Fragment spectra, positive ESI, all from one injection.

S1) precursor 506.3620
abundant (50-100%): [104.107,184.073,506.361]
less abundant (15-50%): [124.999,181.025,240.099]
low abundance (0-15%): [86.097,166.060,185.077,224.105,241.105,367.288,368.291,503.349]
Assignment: Tentatively the lipid LPC O-18:2 (C26H52NO6P, [M+H]+). Retention 441 s.
Peak assignments: 86.097 C5H12N+; 104.107 C5H14NO+; 124.999 C2H6O4P+; 181.025 C5H10O5P+; 184.073 C5H15NO4P+; 240.099 C8H19NO5P+; 367.288 C25H37NO+•; 506.361 C26H53NO6P+ (precursor)

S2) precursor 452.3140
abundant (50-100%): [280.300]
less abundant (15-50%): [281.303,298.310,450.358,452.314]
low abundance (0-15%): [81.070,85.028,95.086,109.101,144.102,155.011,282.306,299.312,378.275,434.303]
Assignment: Likely the lipid LPE O-17:1 (C22H46NO6P, [M+H]+). Retention 442 s.
Peak assignments: 81.070 C6H9+; 85.028 C4H5O2+; 95.086 C7H11+; 144.102 C7H14NO2+; 155.011 C3H8O5P+; 280.300 C19H38N+; 298.310 C19H40NO+; 378.275 C19H41NO4P+; 434.303 C22H45NO5P+; 452.314 C22H47NO6P+ (precursor)

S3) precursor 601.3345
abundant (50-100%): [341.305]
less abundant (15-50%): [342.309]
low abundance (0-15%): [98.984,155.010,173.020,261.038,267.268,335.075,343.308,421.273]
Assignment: Likely the lipid LPI 18:0 (C27H53O12P, [M+H]+). Retention 445 s.
Peak assignments: 155.010 C3H8O5P+; 341.305 C21H41O3+

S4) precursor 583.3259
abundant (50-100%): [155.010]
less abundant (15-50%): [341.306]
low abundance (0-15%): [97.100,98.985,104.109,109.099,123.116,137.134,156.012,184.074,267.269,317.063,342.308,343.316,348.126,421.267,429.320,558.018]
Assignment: Likely the lipid LPI 18:0 (C27H53O12P, [M+H-H2O]+). Retention 445 s.
Peak assignments: 98.985 H4O4P+; 155.010 C3H8O5P+; 267.269 C18H35O+; 341.306 C21H41O3+; 429.320 C24H45O6+

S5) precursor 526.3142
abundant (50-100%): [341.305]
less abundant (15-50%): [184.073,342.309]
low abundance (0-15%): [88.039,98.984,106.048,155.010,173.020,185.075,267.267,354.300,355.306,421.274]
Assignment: Tentatively the lipid LPS 18:0 (C24H48NO9P, [M+H]+). Retention 450 s.
Peak assignments: 88.039 C3H6NO2+; 98.984 H4O4P+; 155.010 C3H8O5P+; 173.020 C3H10O6P+; 184.073 C5H15NO4P+; 341.305 C21H41O3+; 354.300 C21H40NO3+

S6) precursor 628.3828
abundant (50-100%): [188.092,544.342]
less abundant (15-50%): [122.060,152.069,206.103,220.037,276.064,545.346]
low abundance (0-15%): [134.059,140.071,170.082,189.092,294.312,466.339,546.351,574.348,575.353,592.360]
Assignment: Losses from the precursor: 3 H2O to 574.348. Low-mass fragments fit 140.071 C7H10NO2+. Retention 453 s.

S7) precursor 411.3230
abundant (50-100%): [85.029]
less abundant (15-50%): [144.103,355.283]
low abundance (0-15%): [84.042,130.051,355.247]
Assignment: Tentative composition C21H48O5P+. May be an in-source fragment. Retention 458 s.
Peak assignments: 85.029 C4H5O2+

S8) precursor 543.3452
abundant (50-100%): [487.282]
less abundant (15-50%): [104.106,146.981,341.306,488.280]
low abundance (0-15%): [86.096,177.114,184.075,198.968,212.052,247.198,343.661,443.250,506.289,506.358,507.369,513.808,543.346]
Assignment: Tentative composition C24H52N2O9P+. This ion alone may not settle the call. Retention 460 s.

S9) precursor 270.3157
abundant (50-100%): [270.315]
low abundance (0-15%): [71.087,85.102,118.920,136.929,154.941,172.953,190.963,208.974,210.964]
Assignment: Composition C18H40N+; not identified further. Retention 467 s.

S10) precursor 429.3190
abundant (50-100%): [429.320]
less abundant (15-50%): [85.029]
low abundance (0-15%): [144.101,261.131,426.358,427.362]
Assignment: Tentative composition C24H45O6+. This scan alone may not settle the call. Retention 468 s.

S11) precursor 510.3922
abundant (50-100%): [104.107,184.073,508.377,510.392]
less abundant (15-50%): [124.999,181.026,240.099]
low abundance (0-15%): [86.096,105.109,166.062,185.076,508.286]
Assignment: Likely formula C26H56NO6P ([M+H]+, ion C26H57NO6P+). Class: Glycerophospholipids. Retention 469 s.
Peak assignments: 86.096 C5H12N+; 104.107 C5H14NO+; 124.999 C2H6O4P+; 181.026 C5H10O5P+; 184.073 C5H15NO4P+; 240.099 C8H19NO5P+; 510.392 C26H57NO6P+ (precursor)

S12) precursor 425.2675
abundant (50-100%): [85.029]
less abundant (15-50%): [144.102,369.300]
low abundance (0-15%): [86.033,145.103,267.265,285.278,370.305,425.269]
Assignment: Tentative composition C25H38NaO4+. This ion alone may not settle the call. Retention 484 s.
Peak assignments: 85.029 C4H5O2+; 425.269 C25H38NaO4+ (precursor)

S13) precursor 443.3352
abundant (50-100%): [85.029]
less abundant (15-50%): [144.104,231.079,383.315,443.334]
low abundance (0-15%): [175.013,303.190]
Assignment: Likely formula C23H48O6 ([M+Na]+, ion C23H48NaO6+). This ion alone may not settle the call. Retention 493 s.
Peak assignments: 85.029 C4H5O2+; 443.334 C23H48NaO6+ (precursor)

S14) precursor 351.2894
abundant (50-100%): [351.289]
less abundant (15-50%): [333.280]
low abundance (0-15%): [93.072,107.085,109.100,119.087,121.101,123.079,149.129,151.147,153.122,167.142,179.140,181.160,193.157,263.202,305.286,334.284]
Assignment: Tentatively 3,4-Dimethyl-5-pentyl-2-furanundecanoic acid, CCCCCc1oc(CCCCCCCCCCC(=O)O)c(C)c1C or a related isomer (C22H38O3, [M+H]+). Retention 553 s.
Ranked candidates for C22H38O3 [M+H]+: 3,4-Dimethyl-5-pentyl-2-furanundecanoic acid, CCCCCc1oc(CCCCCCCCCCC(=O)O)c(C)c1C: 0.57; 11-(5-hexyl-4-methylfuran-2-yl)undecanoic acid, CCCCCCc1oc(CCCCCCCCCCC(=O)O)cc1C: 0.09; 11-(5-heptylfuran-2-yl)undecanoic acid, CCCCCCCc1ccc(CCCCCCCCCCC(=O)O)o1: 0.04; not listed: 0.30
Peak assignments: 107.085 C8H11+; 109.100 C8H13+; 121.101 C9H13+; 123.079 C8H11O+; 151.147 C11H19+; 167.142 C11H19O+; 193.157 C13H21O+; 263.202 C17H27O2+; 333.280 C22H37O2+; 351.289 C22H39O3+ (precursor)

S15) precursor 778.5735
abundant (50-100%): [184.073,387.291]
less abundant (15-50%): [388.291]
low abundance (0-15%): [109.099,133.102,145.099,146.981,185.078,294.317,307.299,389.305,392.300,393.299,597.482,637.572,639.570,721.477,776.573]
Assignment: Tentative composition C45H81NO7P+. Retention 566 s.
Peak assignments: 184.073 C5H15NO4P+; 294.317 C20H40N+; 307.299 C21H39O+; 387.291 C25H39O3+; 389.305 C25H41O3+; 393.299 C24H41O4+

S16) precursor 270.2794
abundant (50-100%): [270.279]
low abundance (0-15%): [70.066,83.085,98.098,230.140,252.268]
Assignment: Likely formula C17H35NO ([M+H]+, ion C17H36NO+). Retention 569 s.
Peak assignments: 70.066 C4H8N+; 83.085 C6H11+; 252.268 C17H34N+; 270.279 C17H36NO+ (precursor)

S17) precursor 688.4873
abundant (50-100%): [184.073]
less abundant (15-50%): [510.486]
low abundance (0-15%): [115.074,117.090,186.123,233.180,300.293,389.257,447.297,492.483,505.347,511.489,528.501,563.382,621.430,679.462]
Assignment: Tentative composition C37H71NO8P+. This scan alone may not settle the call. Retention 574 s.
Peak assignments: 115.074 C6H11O2+; 117.090 C6H13O2+; 184.073 C5H15NO4P+; 510.486 C32H64NO3+; 528.501 C32H66NO4+; 621.430 C36H62O6P+

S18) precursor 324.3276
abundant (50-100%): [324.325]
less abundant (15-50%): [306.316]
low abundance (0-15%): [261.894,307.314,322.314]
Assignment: Likely formula C21H41NO ([M+H]+, ion C21H42NO+). Retention 575 s.
Peak assignments: 306.316 C21H40N+; 324.325 C21H42NO+ (precursor)

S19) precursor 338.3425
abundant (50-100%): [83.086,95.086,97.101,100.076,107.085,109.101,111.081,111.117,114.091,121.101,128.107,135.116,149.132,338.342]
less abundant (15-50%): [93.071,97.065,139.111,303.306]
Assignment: Likely formula C22H43NO ([M+H]+, ion C22H44NO+). Retention 585 s.
Peak assignments: 83.086 C6H11+; 93.071 C7H9+; 95.086 C7H11+; 97.065 C6H9O+; 97.101 C7H13+; 100.076 C5H10NO+; 107.085 C8H11+; 109.101 C8H13+; 111.081 C7H11O+; 111.117 C8H15+; 114.091 C6H12NO+; 121.101 C9H13+; 128.107 C7H14NO+; 135.116 C10H15+; 139.111 C9H15O+; 149.132 C11H17+; 303.306 C22H39+; 338.342 C22H44NO+ (precursor)

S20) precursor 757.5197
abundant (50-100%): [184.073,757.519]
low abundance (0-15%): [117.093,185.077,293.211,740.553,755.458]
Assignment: Tentative composition C41H75NO9P+. What was isolated is the M+1 isotope of that ion. Retention 594 s.

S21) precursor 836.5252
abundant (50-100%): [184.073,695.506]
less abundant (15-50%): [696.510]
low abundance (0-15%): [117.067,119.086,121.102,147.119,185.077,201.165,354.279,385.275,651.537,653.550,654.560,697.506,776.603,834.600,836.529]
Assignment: Tentative composition C49H75NO8P+. Retention 599 s.
Peak assignments: 184.073 C5H15NO4P+; 385.275 C25H37O3+; 695.506 C47H67O4+; 836.529 C49H75NO8P+ (precursor)

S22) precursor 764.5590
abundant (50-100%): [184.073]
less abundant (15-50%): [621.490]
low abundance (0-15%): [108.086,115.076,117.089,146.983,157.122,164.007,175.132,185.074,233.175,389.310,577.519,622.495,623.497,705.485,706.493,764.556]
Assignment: Likely formula C44H78NO7P ([M+H]+, ion C44H79NO7P+). This scan alone may not settle the call. Retention 609 s.
Peak assignments: 115.076 C6H11O2+; 146.983 C4H4O4P+; 157.122 C9H17O2+; 175.132 C9H19O3+; 184.073 C5H15NO4P+; 233.175 C12H25O4+; 577.519 C37H69O4+; 621.490 C41H65O4+; 705.485 C41H70O7P+; 764.556 C44H79NO7P+ (precursor)

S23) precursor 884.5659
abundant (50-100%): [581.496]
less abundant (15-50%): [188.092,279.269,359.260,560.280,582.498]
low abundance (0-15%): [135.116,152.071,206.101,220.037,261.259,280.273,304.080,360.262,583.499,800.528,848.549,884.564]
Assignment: Likely formula C47H82NO12P ([M+H]+, ion C47H83NO12P+). Retention 618 s.
Ranked candidates for C47H82NO12P [M+H]+: CCC=CCC=CCC=CCC=CCC=CCCCC(=O)OC(COC=CCCCCCCCCCCCCCC)COP(=O)(O)OCCNCC1(O)OCC(O)C(O)C1O (in silico): 0.17; not listed: 0.83
Peak assignments: 135.116 C10H15+; 152.071 C8H10NO2+; 188.092 C8H14NO4+; 206.101 C8H16NO5+; 220.037 C7H11NO5P+; 279.269 C19H35O+; 560.280 C23H47NO12P+; 581.496 C39H65O3+; 884.564 C47H83NO12P+ (precursor)

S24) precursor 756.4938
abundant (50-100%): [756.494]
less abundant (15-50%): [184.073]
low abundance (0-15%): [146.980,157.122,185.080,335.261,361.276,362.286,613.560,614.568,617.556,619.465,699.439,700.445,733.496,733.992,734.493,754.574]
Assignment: Tentatively the lipid PC 36:8 (C44H72NO8P, [M+H-H2O]+). This scan alone may not settle the call. Retention 618 s.
Peak assignments: 184.073 C5H15NO4P+; 362.286 C26H36N+; 699.439 C41H64O7P+; 756.494 C44H71NO7P+ (precursor)

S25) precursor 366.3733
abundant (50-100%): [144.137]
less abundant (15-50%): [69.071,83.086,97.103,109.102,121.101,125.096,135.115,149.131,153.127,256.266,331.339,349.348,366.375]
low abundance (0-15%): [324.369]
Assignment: Likely formula C24H47NO ([M+H]+, ion C24H48NO+). Retention 620 s.
Peak assignments: 69.071 C5H9+; 83.086 C6H11+; 109.102 C8H13+; 121.101 C9H13+; 125.096 C8H13O+; 135.115 C10H15+; 144.137 C8H18NO+; 153.127 C10H17O+; 349.348 C24H45O+; 366.375 C24H48NO+ (precursor)

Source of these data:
Source given for the study: food metagenome
Acquired on: maXis
Material: Beef_steaks_and_meat_raw
Extract: ethanol-water (19:1)
Method: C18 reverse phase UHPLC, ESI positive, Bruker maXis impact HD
Setting: solid material, frozen
Title: GFOP - Food - Beverage - Data set 1
MassIVE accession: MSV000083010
